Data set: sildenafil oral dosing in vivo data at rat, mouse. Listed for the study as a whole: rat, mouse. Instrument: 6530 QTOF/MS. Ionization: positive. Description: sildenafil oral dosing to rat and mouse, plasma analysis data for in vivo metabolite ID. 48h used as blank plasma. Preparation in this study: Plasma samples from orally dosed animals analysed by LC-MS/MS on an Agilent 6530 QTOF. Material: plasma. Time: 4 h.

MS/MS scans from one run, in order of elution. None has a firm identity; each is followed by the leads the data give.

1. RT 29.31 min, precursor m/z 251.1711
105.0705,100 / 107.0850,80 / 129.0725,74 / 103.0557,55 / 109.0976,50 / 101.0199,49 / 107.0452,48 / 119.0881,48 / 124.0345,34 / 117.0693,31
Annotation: No formula scored well. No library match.

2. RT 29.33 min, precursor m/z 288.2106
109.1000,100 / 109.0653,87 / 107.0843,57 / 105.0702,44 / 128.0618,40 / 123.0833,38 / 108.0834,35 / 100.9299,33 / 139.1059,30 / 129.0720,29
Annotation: No formula scored well. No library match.

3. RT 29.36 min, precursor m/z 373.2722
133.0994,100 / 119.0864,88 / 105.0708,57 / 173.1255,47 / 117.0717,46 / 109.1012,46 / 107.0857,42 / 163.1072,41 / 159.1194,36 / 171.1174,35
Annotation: Fragments with one fitting formula: 171.1174 C13H15+, 109.1012 C8H13+, 107.0857 C8H11+. No formula scored well. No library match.

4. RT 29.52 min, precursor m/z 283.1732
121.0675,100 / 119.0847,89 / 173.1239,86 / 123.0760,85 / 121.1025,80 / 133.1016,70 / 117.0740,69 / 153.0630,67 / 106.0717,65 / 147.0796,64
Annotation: Fragments with one fitting formula: 133.1016 C10H13+. No formula scored well. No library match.

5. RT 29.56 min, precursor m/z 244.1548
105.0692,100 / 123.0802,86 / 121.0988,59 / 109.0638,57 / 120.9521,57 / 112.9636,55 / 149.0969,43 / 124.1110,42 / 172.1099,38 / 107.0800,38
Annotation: Ion formula probably C12H22NO4+. Much of the strong signal is not assigned to this ion.

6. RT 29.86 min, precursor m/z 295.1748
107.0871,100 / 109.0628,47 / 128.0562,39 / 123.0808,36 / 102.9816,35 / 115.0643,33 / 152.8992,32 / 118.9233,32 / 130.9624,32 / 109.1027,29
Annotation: No formula scored well. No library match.

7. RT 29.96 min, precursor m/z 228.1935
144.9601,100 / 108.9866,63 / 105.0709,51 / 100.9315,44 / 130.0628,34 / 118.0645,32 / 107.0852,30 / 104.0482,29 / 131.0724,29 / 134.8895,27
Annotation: No formula scored well. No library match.

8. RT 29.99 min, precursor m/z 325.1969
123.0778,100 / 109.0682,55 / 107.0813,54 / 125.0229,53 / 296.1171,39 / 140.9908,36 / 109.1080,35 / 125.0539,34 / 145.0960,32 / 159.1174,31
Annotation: Fragments with one fitting formula: 159.1174 C12H15+, 107.0813 C3H11N2O2+. No formula scored well. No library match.

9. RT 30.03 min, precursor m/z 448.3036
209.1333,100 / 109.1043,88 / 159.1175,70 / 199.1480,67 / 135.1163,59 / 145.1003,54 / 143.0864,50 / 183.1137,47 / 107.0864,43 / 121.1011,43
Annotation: Fragments with one fitting formula: 121.1011 C9H13+. No formula scored well. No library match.

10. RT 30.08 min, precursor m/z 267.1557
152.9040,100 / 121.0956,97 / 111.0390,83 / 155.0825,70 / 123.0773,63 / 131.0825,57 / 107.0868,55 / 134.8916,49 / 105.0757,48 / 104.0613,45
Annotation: No formula scored well. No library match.

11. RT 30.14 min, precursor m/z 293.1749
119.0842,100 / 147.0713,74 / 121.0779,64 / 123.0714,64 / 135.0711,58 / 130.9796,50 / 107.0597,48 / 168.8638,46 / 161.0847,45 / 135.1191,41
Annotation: Ion formula probably C17H25O4+. This ion alone may not settle the call. Much of the strong signal is not assigned to this ion.

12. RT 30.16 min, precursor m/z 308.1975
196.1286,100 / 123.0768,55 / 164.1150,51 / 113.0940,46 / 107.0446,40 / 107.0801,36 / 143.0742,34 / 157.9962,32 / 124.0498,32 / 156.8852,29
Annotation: No formula scored well. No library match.

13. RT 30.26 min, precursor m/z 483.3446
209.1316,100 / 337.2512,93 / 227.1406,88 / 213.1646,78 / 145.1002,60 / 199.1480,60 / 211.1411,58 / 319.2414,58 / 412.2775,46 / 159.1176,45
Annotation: No formula scored well. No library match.

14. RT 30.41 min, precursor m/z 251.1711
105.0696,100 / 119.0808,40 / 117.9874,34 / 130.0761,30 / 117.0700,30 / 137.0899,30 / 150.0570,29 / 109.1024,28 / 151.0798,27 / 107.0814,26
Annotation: Fragments with one fitting formula: 107.0814 C3H11N2O2+. No formula scored well. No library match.

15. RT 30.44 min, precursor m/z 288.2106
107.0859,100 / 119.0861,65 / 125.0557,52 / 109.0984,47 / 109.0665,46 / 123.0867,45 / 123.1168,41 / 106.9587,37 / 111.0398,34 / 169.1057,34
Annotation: Fragments with one fitting formula: 123.1168 C9H15+. No formula scored well. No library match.

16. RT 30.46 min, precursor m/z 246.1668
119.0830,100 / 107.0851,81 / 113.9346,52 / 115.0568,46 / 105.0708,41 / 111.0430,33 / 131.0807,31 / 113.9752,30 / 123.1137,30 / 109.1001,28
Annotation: No formula scored well. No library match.

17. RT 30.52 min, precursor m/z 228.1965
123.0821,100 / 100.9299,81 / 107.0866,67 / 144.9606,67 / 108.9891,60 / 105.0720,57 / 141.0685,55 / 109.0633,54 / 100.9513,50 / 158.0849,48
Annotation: No formula scored well. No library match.

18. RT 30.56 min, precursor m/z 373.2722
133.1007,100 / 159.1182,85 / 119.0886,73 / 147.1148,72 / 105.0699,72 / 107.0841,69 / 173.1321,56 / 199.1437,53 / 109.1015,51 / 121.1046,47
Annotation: Fragments with one fitting formula: 173.1321 C13H17+, 109.1015 C8H13+, 105.0699 C8H9+. No formula scored well. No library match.

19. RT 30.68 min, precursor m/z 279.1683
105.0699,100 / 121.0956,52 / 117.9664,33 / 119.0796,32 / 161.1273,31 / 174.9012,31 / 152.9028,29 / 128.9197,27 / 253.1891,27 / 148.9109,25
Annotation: No formula scored well. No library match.

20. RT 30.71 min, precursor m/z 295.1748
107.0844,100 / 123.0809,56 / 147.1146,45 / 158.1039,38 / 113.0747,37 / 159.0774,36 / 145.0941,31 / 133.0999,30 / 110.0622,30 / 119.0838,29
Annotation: No formula scored well. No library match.

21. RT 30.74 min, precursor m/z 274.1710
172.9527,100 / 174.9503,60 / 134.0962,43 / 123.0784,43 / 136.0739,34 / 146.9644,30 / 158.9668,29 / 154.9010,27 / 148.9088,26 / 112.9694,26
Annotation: No formula scored well. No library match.

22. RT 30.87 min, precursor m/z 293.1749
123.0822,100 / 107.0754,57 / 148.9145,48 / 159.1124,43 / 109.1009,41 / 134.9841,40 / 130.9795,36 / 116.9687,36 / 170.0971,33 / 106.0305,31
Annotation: Ion formula probably C17H25O4+. Much of the strong signal is not assigned to this ion.

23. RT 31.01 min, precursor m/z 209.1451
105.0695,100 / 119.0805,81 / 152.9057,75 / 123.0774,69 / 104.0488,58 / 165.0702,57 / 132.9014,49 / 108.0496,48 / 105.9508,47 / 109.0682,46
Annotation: No formula scored well. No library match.

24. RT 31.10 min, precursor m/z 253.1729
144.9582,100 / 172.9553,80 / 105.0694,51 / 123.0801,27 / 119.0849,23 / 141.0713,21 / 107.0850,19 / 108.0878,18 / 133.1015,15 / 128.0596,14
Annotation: Fragments with one fitting formula: 133.1015 C10H13+. No formula scored well. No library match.

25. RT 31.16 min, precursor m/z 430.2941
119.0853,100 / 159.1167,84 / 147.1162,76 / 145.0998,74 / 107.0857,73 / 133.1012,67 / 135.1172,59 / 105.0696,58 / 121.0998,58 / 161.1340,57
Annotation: Fragments with one fitting formula: 159.1167 C12H15+, 135.1172 C10H15+, 133.1012 C10H13+, 119.0853 C9H11+, 107.0857 C8H11+, 105.0696 C8H9+. No formula scored well. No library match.

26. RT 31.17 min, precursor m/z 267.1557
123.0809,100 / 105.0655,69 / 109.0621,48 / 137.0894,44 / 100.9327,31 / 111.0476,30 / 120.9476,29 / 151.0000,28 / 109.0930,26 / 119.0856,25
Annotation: Fragments with one fitting formula: 105.0655 C3H9N2O2+. No formula scored well. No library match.

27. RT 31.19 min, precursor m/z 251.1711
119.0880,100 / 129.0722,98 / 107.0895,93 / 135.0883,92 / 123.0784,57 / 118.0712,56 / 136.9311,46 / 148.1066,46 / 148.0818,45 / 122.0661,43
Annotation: No formula scored well. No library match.

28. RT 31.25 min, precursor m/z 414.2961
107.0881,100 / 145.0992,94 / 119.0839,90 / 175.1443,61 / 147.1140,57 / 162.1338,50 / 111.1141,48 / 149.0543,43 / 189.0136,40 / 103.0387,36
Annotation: Fragments with one fitting formula: 103.0387 C4H7O3+. No formula scored well. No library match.

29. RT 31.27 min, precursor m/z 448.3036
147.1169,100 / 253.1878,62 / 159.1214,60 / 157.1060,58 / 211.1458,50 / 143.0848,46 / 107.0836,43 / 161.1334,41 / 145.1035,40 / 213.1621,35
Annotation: Fragments with one fitting formula: 147.1169 C11H15+. No formula scored well. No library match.

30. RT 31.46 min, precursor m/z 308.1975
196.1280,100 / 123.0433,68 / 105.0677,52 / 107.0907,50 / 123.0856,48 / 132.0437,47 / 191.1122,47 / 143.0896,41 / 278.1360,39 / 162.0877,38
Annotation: Ion formula probably C16H26N3O3+. A better scan would help confirm this. Much of the strong signal is not assigned to this ion.
